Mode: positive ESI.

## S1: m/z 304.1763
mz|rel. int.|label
113.0594|100|C6H9O2+
107.0851|12|C8H11+
160.9895|9|
262.1259|8|
111.1178|8|
258.1004|8|
235.0707|7|
147.0807|7|C10H11O+
168.1171|7|
277.1273|6|
238.0164|6|
261.1767|6|
78.8829|6|
183.0130|6|
132.0280|5|C4H6NO4+
105.0301|5|
252.1049|5|
98.0585|5|
275.0798|5|
286.1830|5|
119.0861|4|C9H11+
149.1064|4|
281.0507|4|
302.2389|4|
147.1149|4|
242.9353|4|
202.0775|4|
243.0558|4|
Assignment: Ion formula probably C14H26NO6+. This scan alone may not settle the call. Elutes at 4.0 min.

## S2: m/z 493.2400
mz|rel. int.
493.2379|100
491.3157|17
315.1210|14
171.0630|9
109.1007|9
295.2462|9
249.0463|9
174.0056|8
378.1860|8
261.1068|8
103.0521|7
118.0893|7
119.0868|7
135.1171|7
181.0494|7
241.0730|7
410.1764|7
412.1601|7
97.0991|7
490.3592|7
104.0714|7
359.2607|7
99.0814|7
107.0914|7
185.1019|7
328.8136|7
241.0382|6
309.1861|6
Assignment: Ion formula probably C24H38NaO9+. This ion alone may not settle the call. Elutes at 4.0 min.

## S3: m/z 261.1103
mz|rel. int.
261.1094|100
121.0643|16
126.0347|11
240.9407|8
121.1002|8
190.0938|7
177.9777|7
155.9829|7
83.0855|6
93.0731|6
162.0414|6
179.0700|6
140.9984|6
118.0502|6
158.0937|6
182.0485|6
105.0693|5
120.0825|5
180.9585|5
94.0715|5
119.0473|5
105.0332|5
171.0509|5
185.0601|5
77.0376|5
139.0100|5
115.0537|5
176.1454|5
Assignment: Small ions: 121.0643 C8H9O+, 115.0537 C9H7+, 105.0693 C8H9+, 83.0855 C6H11+. Elutes at 4.1 min.

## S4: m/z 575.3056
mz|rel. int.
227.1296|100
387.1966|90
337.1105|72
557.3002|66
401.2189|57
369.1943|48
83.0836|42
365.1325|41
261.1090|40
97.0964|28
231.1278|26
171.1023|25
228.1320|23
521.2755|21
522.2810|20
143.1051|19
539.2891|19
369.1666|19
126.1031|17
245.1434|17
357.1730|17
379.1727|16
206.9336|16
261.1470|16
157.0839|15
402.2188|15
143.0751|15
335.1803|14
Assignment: The ion is C28H47O12+. This scan alone may not settle the call. Much of the strong signal is not assigned to this ion. Elutes at 4.2 min.

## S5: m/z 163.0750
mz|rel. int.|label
105.0328|100|C7H5O+
163.0742|42|C10H11O2+ precursor
107.0839|11|
149.0673|8|
81.0631|7|
95.0463|6|
106.0386|6|
84.9562|5|
95.0079|5|
100.9737|5|
Assignment: Ion formula probably C10H11O2+. Elutes at 4.2 min.
Structure candidates for C10H12O3 [M+H-H2O]+, most likely first: CC(C)C(=O)c1ccc(O)c(O)c1, p=0.16; other, p=0.84

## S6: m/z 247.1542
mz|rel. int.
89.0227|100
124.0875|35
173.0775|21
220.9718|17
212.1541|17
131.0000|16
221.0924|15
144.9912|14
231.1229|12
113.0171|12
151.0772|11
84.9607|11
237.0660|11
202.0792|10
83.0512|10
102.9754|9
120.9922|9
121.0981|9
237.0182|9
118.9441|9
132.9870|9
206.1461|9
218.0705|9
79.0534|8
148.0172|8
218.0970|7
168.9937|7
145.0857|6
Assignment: C12H23O5+; most likely C12H22O5 as [M+H]+. No structure assigned. Much of the strong signal is not assigned to this ion. Elutes at 4.2 min.

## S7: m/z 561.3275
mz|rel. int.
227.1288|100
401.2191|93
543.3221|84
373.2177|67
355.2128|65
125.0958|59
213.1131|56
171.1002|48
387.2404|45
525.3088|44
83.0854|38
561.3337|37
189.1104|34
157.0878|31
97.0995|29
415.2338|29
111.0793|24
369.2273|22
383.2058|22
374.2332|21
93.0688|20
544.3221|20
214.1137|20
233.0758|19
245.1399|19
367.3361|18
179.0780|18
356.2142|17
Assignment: The ion is C28H49O11+. This scan alone may not settle the call. Elutes at 4.2 min.

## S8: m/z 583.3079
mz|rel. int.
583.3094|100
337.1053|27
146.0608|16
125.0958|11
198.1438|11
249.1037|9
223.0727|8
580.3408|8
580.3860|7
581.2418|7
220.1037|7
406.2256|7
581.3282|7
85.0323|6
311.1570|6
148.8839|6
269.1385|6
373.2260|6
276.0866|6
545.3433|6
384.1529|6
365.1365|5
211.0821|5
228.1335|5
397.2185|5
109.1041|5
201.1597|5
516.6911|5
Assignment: Ion formula probably C28H48NaO11+. This ion alone may not settle the call. Elutes at 4.2 min.

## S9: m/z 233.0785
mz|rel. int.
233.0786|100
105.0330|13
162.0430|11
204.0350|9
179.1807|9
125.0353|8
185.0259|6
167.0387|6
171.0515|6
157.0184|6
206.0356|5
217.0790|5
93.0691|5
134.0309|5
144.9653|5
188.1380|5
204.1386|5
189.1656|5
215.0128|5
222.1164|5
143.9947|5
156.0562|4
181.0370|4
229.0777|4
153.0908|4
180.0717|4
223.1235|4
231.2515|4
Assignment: Ion formula probably C11H14NaO4+. Elutes at 4.3 min.

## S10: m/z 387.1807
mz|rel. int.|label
105.0695|100|C8H9+
121.0647|13|C8H9O+
93.0691|12|C7H9+
79.0556|11|
91.0522|8|
107.0764|8|
119.0131|7|
119.0470|7|
81.0692|6|C6H9+
129.0564|6|
106.0735|5|
113.0986|5|
95.0831|5|
105.0465|5|
237.0633|5|
147.0627|5|
174.9938|5|
147.0794|5|C10H11O+
387.1850|5|
136.1167|4|
195.1684|4|
213.0858|4|
343.1621|4|
349.1051|4|
135.1061|4|
275.2043|4|
83.0550|4|
125.0200|4|
Assignment: [M+H]+ of C22H26O6; best candidate, uncertain: Cc1ccc(C2OC3COC(c4ccc(C)cc4)OC3C(C(O)CO)O2)cc1. Elutes at 4.3 min.
Structure candidates for C22H26O6 [M+H]+, most likely first: Cc1ccc(C2OC3COC(c4ccc(C)cc4)OC3C(C(O)CO)O2)cc1, p=0.50; Cc1cccc(C2OC3COC(c4cccc(C)c4)OC3C(C(O)CO)O2)c1, p=0.09; Cc1ccc(C2OC3COC(c4ccccc4C)OC3C(C(O)CO)O2)cc1, p=0.03; other, p=0.38

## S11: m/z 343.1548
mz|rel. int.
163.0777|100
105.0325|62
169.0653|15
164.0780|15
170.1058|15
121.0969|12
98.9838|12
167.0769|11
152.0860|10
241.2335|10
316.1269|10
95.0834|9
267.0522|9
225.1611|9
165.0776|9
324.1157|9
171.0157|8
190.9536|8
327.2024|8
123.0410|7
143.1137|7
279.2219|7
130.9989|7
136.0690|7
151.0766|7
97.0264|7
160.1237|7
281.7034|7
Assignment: Ion formula probably C20H23O5+. Much of the strong signal is not assigned to this ion. Elutes at 4.3 min.

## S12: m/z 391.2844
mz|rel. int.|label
355.2631|100|C24H35O2+
337.2519|57|C24H33O+
373.2767|34|
356.2661|18|
173.1322|17|C13H17+
145.1010|15|C11H13+
319.2426|14|
159.1177|14|
199.1473|14|C15H19+
338.2563|13|
147.1189|10|
129.0676|9|
121.1010|9|C9H13+
207.1406|8|
133.1004|8|C10H13+
185.1325|8|C14H17+
119.0851|8|C9H11+
107.0835|8|
223.1504|7|
128.0594|7|
374.2803|7|
187.1477|7|C14H19+
213.1639|7|C16H21+
203.1408|6|
165.1287|6|
261.1829|6|
95.0854|6|C7H11+
81.0691|6|C6H9+
Assignment: Tentatively 3a,7k-chenodeoxy-cholic-acid, CC(CCC(=O)O)C1CCC2C3C(=O)CC4CC(O)CCC4(C)C3CCC12C or a related isomer (C24H38O4, [M+H]+). Likely class: Steroids and steroid derivatives. Elutes at 4.3 min.
Structure candidates, most likely first: 3a,7k-chenodeoxy-cholic-acid, CC(CCC(=O)O)C1CCC2C3C(=O)CC4CC(O)CCC4(C)C3CCC12C as [M+H]+, p=0.29; 3beta-Hydroxy-11-oxo-5beta-cholan-24-oic Acid, CC(CCC(=O)O)C1CCC2C3CCC4CC(O)CCC4(C)C3C(=O)CC12C as [M+H]+, p=0.09; CC(CCC(=O)O)C1CCC2C3CC(=O)C4CC(O)CCC4(C)C3CCC12C as [M+H]+, p=0.08; 6a,12a-Dihydroxylithocholic acid, CC(CCC(=O)O)C1CCC2C3CC(O)C4CC(O)CCC4(C)C3CC(O)C12C as [M+H-H2O]+, p=0.05; CC(CCC(=O)O)C1CCC2C3CCC4CCCCC4(C)C3C(=O)C(O)C12C as [M+H]+, p=0.03; other, p=0.46

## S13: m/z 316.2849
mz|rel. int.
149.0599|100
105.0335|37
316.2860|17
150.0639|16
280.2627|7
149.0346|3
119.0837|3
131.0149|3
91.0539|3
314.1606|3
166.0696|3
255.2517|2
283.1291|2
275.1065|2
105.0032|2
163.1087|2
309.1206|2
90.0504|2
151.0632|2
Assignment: The ion is C18H38NO3+. This scan alone may not settle the call. Elutes at 4.3 min.

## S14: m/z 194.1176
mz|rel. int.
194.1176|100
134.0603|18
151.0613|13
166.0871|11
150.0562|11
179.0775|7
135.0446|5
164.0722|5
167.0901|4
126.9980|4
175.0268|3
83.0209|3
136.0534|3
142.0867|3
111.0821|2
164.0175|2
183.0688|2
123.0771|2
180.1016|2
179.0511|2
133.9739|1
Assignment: [M+H]+ of C11H15NO2; probably Ethyl 4-(dimethylamino)benzoate, CCOC(=O)c1ccc(N(C)C)cc1 or a near isomer. Elutes at 4.3 min.

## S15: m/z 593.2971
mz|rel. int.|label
203.0820|100|
146.0598|93|C9H8NO+
210.1478|52|C12H20NO2+
118.0641|39|C8H8N+
282.1108|27|C17H16NO3+
384.1556|27|C22H24O6+•
228.1289|25|
236.1058|24|C16H14NO+
329.2208|23|C20H29N2O2+
136.0759|22|C8H10NO+
227.1284|22|C13H15N4+
182.1531|22|C11H20NO+
97.0997|22|
355.2012|21|C21H27N2O3+
125.0976|19|
147.0629|18|
593.2910|17|C32H41N4O7+ precursor
339.1346|16|
223.0773|15|
384.2058|15|C25H26N3O+
416.2387|14|C19H34N3O7+
327.1336|14|C18H19N2O4+
572.3146|13|
385.1650|13|C23H21N4O2+
402.2149|12|C22H30N2O5+•
554.3110|11|
157.0841|11|
83.0844|11|C6H11+
Assignment: Ion formula probably C32H41N4O7+. Elutes at 4.3 min.

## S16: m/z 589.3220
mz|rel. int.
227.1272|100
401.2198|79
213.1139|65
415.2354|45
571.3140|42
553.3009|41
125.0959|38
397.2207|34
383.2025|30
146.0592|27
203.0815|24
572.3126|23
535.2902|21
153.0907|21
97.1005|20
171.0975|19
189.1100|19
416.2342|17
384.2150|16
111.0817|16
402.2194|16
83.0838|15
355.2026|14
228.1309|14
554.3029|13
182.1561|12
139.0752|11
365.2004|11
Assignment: The ion is C29H49O12+. This scan alone may not settle the call. Elutes at 4.3 min.

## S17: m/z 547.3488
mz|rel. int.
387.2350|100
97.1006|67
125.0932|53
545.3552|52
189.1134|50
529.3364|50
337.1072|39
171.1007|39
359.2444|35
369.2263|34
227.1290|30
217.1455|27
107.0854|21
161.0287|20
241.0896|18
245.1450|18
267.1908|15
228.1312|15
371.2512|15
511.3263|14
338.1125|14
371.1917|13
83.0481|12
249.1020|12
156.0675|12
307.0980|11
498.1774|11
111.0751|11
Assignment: The ion is C28H51O10+. This scan alone may not settle the call. Elutes at 4.3 min.

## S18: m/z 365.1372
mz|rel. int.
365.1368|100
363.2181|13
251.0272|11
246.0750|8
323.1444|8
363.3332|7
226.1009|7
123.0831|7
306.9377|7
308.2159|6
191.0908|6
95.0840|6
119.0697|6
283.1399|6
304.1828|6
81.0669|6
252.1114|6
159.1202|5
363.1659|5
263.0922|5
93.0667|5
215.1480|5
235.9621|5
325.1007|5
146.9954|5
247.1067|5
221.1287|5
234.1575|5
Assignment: Ion formula probably C20H22NaO5+. This scan alone may not settle the call. Elutes at 4.4 min.

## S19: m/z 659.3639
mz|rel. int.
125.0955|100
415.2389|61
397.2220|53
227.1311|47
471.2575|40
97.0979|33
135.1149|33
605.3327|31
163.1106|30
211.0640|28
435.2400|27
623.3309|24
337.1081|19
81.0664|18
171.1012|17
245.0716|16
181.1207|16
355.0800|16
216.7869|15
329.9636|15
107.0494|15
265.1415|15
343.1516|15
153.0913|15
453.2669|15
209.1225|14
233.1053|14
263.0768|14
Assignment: Ion formula probably C33H55O13+. This scan alone may not settle the call. Elutes at 4.4 min.

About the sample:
Sample origin: Homo sapiens
Mass spectrometer: maXis
Extract: 90% EtOH
Material: stool
Treatment: antibiotic use within <6 months
Clinical group: born by C-section
Dataset: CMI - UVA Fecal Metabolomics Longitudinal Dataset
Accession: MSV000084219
